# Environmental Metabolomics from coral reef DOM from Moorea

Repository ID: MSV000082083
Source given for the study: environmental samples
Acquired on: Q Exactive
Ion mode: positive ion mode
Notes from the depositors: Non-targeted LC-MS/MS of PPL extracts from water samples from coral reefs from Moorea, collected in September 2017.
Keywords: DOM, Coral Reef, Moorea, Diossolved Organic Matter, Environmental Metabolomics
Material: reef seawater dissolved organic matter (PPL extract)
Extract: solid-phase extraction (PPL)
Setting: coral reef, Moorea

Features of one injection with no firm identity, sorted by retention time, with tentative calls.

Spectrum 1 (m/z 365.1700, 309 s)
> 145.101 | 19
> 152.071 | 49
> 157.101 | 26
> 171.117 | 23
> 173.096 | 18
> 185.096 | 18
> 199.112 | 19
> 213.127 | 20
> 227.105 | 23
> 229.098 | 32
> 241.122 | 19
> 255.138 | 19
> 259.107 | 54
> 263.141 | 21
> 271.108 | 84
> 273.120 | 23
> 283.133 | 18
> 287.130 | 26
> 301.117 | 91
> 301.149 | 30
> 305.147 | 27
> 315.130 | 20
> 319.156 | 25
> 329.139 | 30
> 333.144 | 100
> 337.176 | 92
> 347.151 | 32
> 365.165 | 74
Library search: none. Formula: undetermined. Neutral losses: CO to 337.176, CH4O to 333.144. Low-mass fragments fit 171.117 C13H15+, 157.101 C12H13+, 152.071 C8H10NO2+.

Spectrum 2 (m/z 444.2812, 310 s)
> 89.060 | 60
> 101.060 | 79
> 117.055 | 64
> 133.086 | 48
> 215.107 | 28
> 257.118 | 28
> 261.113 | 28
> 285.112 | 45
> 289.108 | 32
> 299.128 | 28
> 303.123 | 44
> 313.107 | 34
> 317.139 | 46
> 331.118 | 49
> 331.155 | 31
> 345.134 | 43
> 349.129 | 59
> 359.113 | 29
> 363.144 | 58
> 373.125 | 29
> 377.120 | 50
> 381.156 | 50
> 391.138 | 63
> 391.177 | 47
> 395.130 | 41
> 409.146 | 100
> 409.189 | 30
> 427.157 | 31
Composition C19H42NO10+; not identified further. A better scan would help confirm this. Much of the strong signal is not assigned to this ion.

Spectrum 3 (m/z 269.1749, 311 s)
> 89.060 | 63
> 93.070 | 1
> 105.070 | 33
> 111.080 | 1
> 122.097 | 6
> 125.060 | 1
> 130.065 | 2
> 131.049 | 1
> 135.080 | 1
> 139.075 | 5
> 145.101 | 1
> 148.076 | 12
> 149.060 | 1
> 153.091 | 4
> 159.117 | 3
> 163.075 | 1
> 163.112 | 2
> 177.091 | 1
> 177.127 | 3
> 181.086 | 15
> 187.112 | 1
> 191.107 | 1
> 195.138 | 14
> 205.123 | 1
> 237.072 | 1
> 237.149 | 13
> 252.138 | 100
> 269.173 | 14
Likely formula C15H24O4 ([M+H]+, ion C15H25O4+). A better scan would help confirm this.
Assigned peaks: 105.070 C8H9+ | 139.075 C8H11O2+ | 153.091 C9H13O2+ | 181.086 C10H13O3+ | 195.138 C12H19O2+ | 237.149 C14H21O3+ | 269.173 C15H25O4+ (precursor)

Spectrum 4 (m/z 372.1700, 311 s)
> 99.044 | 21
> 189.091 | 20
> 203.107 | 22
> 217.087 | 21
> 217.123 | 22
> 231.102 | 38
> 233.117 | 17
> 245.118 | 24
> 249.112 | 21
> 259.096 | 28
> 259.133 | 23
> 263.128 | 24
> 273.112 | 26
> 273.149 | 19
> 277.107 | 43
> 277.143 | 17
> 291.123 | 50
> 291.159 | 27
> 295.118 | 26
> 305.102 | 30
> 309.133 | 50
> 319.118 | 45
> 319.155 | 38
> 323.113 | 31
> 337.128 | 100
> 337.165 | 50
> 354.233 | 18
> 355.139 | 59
Likely calcium adduct ion: CaC16H30NO6+.

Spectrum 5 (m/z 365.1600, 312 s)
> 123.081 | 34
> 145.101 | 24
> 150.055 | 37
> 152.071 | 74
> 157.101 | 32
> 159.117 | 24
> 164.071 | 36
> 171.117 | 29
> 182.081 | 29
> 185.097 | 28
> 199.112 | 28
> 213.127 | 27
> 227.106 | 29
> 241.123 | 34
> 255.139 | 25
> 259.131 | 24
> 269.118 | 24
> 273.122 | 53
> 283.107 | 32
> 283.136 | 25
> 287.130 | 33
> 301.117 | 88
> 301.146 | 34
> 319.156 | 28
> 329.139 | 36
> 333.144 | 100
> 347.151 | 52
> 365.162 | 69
Composition C19H25O7+; not identified further. A better scan would help confirm this.

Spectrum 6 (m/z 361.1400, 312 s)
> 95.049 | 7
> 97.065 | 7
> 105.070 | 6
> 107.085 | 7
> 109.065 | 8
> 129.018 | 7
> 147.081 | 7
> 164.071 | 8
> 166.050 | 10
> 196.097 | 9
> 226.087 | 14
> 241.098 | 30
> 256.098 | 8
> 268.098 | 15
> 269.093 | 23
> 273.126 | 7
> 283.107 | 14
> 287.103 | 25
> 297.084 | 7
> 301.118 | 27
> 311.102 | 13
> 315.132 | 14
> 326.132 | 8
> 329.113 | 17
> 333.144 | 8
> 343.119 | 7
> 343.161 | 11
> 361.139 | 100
Likely formula C18H20N2O6 ([M+H]+, ion C18H21N2O6+).
Assigned peaks: 95.049 C6H7O+ | 97.065 C6H9O+ | 105.070 C8H9+ | 107.085 C8H11+ | 109.065 C7H9O+ | 129.018 C5H5O4+ | 147.081 C10H11O+ | 164.071 C9H10NO2+ | 166.050 C8H8NO3+ | 196.097 C10H14NO3+ | 226.087 C14H12NO2+ | 241.098 C14H13N2O2+ | 268.098 C16H14NO3+ | 269.093 C15H13N2O3+ | 287.103 C15H15N2O4+ | 301.118 C16H17N2O4+ | 311.102 C17H15N2O4+ | 329.113 C17H17N2O5+ | 333.144 C17H21N2O5+ | 361.139 C18H21N2O6+ (precursor)

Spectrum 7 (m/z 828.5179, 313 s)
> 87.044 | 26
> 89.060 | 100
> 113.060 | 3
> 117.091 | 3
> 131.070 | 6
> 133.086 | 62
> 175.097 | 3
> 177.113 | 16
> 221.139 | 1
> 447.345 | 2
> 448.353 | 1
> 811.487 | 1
Likely OCCOCCOCCOCCOCCOCCOCCOCCOCCOCCOCCOCCOCCOCCOCCOCCOCCOCCO (C36H74O19, [M+NH4]+).
Assigned peaks: 87.044 C4H7O2+ | 89.060 C4H9O2+ (*CCOCCO) | 131.070 C6H11O3+ | 133.086 C6H13O3+ (*CCOCCOCCO) | 177.113 C8H17O4+ (*CCOCCOCCOCCO)
Ranked candidates for C36H74O19 [M+NH4]+: OCCOCCOCCOCCOCCOCCOCCOCCOCCOCCOCCOCCOCCOCCOCCOCCOCCOCCO, p=0.70 | none of these, p=0.30

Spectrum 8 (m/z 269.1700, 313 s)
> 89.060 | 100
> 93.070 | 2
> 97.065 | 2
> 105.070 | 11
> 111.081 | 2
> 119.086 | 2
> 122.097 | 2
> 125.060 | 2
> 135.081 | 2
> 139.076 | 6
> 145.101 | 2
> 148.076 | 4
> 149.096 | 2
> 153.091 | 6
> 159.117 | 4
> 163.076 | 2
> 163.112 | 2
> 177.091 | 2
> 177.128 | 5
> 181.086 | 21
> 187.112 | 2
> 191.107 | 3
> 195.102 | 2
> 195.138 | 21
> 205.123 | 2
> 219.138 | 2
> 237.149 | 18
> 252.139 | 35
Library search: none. Formula: undetermined. Low-mass fragments fit 105.070 C8H9+, 89.060 C4H9O2+. Commonly read as 89.060 (polyethylene glycol unit), though other structures fit.

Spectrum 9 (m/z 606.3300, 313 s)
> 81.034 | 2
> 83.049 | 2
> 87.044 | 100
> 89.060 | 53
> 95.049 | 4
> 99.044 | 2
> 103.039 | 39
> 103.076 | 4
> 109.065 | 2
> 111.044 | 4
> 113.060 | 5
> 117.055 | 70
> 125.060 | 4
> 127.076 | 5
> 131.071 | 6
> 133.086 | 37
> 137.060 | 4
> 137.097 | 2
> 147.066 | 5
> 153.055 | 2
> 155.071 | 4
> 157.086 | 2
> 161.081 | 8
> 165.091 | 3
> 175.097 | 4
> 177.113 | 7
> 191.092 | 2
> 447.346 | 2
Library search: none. Formula candidates: C32H48NO10+ 0.18. Low-mass fragments fit 161.081 C7H13O4+, 133.086 C6H13O3+, 131.071 C6H11O3+, 117.055 C5H9O3+, 103.039 C4H7O3+, 89.060 C4H9O2+, 87.044 C4H7O2+. Commonly read as 133.086 (polyethylene glycol unit), 89.060 (polyethylene glycol unit), though other structures fit.

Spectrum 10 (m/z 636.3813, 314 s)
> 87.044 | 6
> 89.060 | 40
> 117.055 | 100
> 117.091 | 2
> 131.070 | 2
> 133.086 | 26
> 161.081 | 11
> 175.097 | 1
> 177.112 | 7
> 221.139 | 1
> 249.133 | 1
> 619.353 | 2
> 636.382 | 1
Likely COC(=O)COCCOCCOCCOCCOCCOCCOCCOCCOCCOCCOCCOCCO (C27H54O15, [M+NH4]+).
Assigned peaks: 87.044 C4H7O2+ | 89.060 C4H9O2+ (*CCOCCO) | 117.055 C5H9O3+ | 133.086 C6H13O3+ (*CCOCCOCCO) | 161.081 C7H13O4+ | 177.112 C8H17O4+ (*CCOCCOCCOCCO) | 636.382 C27H58NO15+ (precursor)
Ranked candidates for C27H54O15 [M+NH4]+: COC(=O)COCCOCCOCCOCCOCCOCCOCCOCCOCCOCCOCCOCCO, p=0.74 | O=C(O)CCOCCOCCOCCOCCOCCOCCOCCOCCOCCOCCOCCOCCO, p=0.06 | none of these, p=0.20

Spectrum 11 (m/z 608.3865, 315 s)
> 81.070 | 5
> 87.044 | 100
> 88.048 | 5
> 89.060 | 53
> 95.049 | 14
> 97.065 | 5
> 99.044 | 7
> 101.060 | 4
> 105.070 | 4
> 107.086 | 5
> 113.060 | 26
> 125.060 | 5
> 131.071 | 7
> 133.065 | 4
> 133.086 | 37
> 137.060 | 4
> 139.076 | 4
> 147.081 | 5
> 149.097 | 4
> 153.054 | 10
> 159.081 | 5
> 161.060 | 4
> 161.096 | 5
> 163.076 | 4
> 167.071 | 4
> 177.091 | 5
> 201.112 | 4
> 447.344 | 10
Likely HO-PEG13-OH, OCCOCCOCCOCCOCCOCCOCCOCCOCCOCCOCCOCCOCCO (C26H54O14, [M+NH4]+).
Assigned peaks: 81.070 C6H9+ | 87.044 C4H7O2+ | 89.060 C4H9O2+ (*CCOCCO) | 95.049 C6H7O+ | 97.065 C6H9O+ | 99.044 C5H7O2+ | 101.060 C5H9O2+ | 107.086 C8H11+ | 113.060 C6H9O2+ | 125.060 C7H9O2+ | 131.071 C6H11O3+ | 133.086 C6H13O3+ (*CCOCCOCCO) | 137.060 C8H9O2+ | 139.076 C8H11O2+ | 147.081 C10H11O+ | 149.097 C10H13O+ | 153.054 C8H9O3+ | 159.081 C11H11O+ | 161.060 C10H9O2+ | 161.096 C11H13O+ | 167.071 C9H11O3+ | 177.091 C11H13O2+
Ranked candidates for C26H54O14 [M+NH4]+: HO-PEG13-OH, OCCOCCOCCOCCOCCOCCOCCOCCOCCOCCOCCOCCOCCO, p=0.74 | none of these, p=0.26

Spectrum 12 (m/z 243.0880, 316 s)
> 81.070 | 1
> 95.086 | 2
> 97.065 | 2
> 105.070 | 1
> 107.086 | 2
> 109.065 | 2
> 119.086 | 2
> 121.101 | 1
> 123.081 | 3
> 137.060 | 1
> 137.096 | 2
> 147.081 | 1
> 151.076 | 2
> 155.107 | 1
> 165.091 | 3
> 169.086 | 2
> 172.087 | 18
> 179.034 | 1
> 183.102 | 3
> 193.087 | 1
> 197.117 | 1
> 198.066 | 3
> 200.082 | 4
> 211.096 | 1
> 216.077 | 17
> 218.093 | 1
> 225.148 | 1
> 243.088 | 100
Likely lumichrome, Cc1cc2nc3[nH]c(=O)[nH]c(=O)c3nc2cc1C or a close isomer (C12H10N4O2, [M+H]+).
Assigned peaks: 105.070 C8H9+ | 119.086 C9H11+ | 137.060 C8H9O2+ | 147.081 C10H11O+ | 172.087 C10H10N3+ | 198.066 C11H8N3O+ | 200.082 C11H10N3O+ | 216.077 C11H10N3O2+ | 243.088 C12H11N4O2+ (precursor)

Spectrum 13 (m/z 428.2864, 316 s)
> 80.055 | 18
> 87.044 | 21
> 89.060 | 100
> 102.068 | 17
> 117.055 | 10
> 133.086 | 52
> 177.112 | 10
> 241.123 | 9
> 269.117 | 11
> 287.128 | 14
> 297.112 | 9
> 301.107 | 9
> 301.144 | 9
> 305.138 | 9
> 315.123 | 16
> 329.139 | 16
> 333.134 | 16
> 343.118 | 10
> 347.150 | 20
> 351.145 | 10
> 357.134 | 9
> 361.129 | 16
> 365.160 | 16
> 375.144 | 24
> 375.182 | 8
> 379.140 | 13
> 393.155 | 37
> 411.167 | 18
Likely formula C19H38O9 ([M+NH4]+, ion C19H42NO9+). Much of the strong signal is not assigned to this ion.

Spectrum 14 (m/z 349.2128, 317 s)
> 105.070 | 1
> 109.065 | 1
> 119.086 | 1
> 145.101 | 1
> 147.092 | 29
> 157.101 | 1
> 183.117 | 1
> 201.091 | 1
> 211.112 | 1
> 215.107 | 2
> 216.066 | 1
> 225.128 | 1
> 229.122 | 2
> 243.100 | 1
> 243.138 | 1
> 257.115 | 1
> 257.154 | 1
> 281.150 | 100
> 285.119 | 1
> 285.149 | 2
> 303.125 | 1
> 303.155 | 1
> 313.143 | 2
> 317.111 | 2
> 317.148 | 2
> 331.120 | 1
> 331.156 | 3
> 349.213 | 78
Best ion formula, uncertain: C19H29N2O4+.
Assigned peaks: 147.092 C9H11N2+ | 281.150 C14H21N2O4+ | 349.213 C19H29N2O4+ (precursor)

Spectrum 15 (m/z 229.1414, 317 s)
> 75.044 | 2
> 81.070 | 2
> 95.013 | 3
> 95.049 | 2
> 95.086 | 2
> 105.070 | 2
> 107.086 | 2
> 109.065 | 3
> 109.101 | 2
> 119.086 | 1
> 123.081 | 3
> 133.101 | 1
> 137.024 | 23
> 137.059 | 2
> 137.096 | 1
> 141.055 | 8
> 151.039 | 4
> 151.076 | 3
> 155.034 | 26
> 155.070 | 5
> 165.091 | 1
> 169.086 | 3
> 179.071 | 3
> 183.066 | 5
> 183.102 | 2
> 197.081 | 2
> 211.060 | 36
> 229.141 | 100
Composition C10H22NaO4+; not identified further. Another ion of the same compound would help confirm this.

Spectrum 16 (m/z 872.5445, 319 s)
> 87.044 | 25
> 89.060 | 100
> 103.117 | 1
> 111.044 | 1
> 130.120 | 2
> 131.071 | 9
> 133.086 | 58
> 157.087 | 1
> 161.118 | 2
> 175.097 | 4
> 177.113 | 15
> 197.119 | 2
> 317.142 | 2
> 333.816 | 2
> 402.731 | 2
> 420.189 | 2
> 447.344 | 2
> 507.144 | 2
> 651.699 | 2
Likely OCCOCCOCCOCCOCCOCCOCCOCCOCCOCCOCCOCCOCCOCCOCCOCCOCCOCCOCCO (C38H78O20, [M+NH4]+). Class: Organooxygen compounds.
Assigned peaks: 87.044 C4H7O2+ | 89.060 C4H9O2+ (*CCOCCO) | 131.071 C6H11O3+ | 133.086 C6H13O3+ (*CCOCCOCCO) | 177.113 C8H17O4+ (*CCOCCOCCOCCO)
Ranked candidates for C38H78O20 [M+NH4]+: OCCOCCOCCOCCOCCOCCOCCOCCOCCOCCOCCOCCOCCOCCOCCOCCOCCOCCOCCO, p=0.73 | none of these, p=0.27

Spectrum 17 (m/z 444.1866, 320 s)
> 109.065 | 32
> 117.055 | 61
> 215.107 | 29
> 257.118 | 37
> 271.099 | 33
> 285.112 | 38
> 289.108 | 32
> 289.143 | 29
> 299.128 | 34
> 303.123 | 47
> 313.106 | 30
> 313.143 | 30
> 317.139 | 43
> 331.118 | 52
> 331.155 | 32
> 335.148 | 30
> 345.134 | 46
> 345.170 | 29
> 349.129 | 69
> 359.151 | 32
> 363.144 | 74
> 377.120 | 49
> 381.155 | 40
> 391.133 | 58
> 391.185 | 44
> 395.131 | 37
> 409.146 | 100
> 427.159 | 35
Composition C20H30NO10+; not identified further.
Assigned peaks: 109.065 C7H9O+ | 117.055 C5H9O3+ | 215.107 C14H15O2+ | 285.112 C17H17O4+ | 289.143 C17H21O4+ | 299.128 C18H19O4+ | 303.123 C17H19O5+ | 313.143 C19H21O4+ | 317.139 C18H21O5+ | 331.118 C18H19O6+ | 331.155 C19H23O5+ | 345.134 C19H21O6+ | 349.129 C18H21O7+ | 363.144 C19H23O7+ | 381.155 C19H25O8+ | 391.185 C17H29NO9+• | 427.159 C20H27O10+

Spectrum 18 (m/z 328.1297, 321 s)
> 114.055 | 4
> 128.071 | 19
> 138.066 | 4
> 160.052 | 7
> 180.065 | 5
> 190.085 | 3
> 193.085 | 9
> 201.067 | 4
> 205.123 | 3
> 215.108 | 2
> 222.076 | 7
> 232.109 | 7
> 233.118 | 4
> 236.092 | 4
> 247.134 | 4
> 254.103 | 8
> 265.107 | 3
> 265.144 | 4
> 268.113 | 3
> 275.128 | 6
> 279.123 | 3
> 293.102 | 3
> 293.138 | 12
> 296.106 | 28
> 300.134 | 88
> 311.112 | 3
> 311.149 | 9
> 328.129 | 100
Likely formula C17H17N3O4 ([M+H]+, ion C17H18N3O4+).
Assigned peaks: 114.055 C5H8NO2+ | 128.071 C6H10NO2+ | 138.066 C6H8N3O+ | 180.065 C9H10NO3+ | 193.085 C9H11N3O2+• | 201.067 C11H9N2O2+ | 222.076 C11H12NO4+ | 232.109 C12H14N3O2+ | 233.118 C14H17O3+ | 236.092 C12H14NO4+ | 300.134 C16H18N3O3+ | 328.129 C17H18N3O4+ (precursor)

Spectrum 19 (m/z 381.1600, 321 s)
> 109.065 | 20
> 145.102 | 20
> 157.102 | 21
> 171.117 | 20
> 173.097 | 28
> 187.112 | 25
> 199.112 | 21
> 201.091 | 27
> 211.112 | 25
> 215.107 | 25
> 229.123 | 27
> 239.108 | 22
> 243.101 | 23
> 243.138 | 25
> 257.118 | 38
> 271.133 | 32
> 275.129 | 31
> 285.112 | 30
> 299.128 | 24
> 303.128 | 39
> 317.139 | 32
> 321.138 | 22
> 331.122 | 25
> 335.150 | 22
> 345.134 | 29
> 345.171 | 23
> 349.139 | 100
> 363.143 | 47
Likely calcium adduct ion: CaC15H32NO5Cl+.
